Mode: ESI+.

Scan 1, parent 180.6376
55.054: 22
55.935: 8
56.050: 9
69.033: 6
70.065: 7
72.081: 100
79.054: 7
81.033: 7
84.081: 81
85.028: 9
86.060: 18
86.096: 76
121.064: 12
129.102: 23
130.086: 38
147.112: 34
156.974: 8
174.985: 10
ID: Unknown. Observed at 63 s.

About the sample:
Sample origin: Mus musculus
Acquired on: Q Exactive
Extract: 70% methanol
Genotype: wild type
Material: feces
Title: BAAT knockout mouse metabolome
Tags: Mouse, bile acid, BAAT
